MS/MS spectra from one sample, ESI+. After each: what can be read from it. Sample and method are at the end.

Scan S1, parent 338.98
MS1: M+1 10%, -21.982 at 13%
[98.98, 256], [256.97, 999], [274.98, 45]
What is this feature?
Likely inorganic or metal-containing ion. Observed at 268 s.

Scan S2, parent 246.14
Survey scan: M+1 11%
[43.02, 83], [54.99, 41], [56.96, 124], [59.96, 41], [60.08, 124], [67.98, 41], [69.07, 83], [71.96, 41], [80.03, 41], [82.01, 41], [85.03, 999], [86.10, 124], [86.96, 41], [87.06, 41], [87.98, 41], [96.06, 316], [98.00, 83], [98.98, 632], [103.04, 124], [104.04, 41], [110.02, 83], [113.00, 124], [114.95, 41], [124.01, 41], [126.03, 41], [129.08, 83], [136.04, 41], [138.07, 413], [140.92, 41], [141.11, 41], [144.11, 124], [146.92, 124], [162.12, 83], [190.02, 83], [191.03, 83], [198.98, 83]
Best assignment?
Tentative composition C10H20N3O4+. This spectrum alone may not be enough to confirm it. Observed at 268 s.
Candidates for C10H19N3O4 [M+H]+, with the chance of each: Asn-Leu, CC(C)CC(NC(=O)C(N)CC(N)=O)C(=O)O 25%; something else 75%

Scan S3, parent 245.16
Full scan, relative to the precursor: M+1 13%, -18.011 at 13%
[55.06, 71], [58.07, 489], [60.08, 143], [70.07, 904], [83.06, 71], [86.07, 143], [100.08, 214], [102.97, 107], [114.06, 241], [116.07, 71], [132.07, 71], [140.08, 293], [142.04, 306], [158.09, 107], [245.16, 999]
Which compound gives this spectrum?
Tentative composition C10H21N4O3+. This spectrum alone may not be enough to confirm it. Observed at 322 s.

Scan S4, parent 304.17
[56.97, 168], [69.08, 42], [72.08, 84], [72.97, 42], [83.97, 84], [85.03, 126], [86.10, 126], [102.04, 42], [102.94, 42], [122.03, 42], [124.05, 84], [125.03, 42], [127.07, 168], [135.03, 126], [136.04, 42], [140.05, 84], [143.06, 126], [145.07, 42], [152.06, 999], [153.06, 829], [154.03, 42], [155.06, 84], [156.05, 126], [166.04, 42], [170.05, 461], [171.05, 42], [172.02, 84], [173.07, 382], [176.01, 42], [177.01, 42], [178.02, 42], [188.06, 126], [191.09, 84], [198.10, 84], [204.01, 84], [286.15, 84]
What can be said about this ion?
Tentative composition C14H26NO6+. This spectrum alone may not be enough to confirm it. Observed at 243 s.

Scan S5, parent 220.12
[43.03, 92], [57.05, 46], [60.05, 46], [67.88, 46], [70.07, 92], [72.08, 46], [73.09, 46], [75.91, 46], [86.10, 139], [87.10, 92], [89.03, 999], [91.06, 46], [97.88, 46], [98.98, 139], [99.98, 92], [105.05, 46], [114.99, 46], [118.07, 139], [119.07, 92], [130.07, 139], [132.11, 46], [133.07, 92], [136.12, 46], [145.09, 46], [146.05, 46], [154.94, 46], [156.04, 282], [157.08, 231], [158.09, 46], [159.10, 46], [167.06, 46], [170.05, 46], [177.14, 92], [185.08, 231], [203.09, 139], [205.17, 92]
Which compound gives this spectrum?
Tentative composition C9H18NO5+. This spectrum alone may not be enough to confirm it. Observed at 249 s.

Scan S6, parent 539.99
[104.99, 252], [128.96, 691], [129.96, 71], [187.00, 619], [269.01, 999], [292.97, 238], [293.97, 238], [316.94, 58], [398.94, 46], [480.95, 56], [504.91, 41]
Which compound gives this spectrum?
Likely inorganic or metal-containing ion. Observed at 336 s.

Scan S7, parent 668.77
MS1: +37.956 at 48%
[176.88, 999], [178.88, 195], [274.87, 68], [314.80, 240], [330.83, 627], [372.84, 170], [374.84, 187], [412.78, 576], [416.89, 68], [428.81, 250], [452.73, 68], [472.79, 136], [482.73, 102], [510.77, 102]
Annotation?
Likely inorganic or metal-containing ion. Observed at 300 s.

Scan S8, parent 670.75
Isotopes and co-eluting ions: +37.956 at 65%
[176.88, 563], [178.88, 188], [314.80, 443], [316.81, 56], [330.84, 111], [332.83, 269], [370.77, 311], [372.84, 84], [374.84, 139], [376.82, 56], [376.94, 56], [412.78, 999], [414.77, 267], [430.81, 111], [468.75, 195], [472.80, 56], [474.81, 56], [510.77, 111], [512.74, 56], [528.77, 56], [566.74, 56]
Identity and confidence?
Likely inorganic or metal-containing ion. A better scan would help confirm this. Observed at 300 s.

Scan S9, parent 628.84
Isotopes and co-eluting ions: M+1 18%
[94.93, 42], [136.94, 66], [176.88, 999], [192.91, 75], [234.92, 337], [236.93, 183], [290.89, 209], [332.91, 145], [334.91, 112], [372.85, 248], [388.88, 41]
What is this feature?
Likely inorganic or metal-containing ion. Observed at 302 s.

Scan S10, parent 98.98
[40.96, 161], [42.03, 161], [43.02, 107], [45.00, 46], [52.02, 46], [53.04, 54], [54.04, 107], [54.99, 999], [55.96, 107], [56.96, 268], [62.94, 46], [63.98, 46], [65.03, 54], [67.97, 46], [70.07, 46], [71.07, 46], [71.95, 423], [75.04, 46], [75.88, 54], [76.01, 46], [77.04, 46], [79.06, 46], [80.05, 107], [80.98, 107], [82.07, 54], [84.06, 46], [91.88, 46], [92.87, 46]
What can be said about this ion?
Likely inorganic or metal-containing ion. Observed at 315 s.

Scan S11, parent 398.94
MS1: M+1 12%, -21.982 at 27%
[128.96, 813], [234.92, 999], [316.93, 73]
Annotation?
Likely inorganic or metal-containing ion. Observed at 336 s.

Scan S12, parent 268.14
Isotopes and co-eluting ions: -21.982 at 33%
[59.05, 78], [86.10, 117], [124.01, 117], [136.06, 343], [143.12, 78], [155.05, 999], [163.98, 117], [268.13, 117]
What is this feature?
Tentative composition C10H22NO7+. This spectrum alone may not be enough to confirm it. Observed at 280 s.

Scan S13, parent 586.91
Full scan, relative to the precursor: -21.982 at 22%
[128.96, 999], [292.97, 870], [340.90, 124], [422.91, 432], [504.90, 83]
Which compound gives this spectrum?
Likely inorganic or metal-containing ion. Observed at 336 s.

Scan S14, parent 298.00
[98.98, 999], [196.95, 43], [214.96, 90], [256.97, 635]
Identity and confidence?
Likely inorganic or metal-containing ion. Observed at 266 s.

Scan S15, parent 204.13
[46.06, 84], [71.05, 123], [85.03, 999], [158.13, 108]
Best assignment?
Tentative composition C8H18N3O3+. This spectrum alone may not be enough to confirm it. Observed at 308 s.

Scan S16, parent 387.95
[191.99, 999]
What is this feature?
Likely inorganic or metal-containing ion. A better scan would help confirm this. Observed at 302 s.

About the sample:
Mass spectrometer: ABI Sciex 6600 TripleTOF
Study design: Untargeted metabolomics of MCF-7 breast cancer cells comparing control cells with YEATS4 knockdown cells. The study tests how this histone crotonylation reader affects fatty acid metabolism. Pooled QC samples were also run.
Run type: pooled QC
Sample metadata: chromatography: Reversed phase; ACQUITY UPLC BEH Amide (100 x 2.1mm,1.7um); sample source: MCF-7 cell; material: Breast cancer cells; treatment: quality control
Dataset: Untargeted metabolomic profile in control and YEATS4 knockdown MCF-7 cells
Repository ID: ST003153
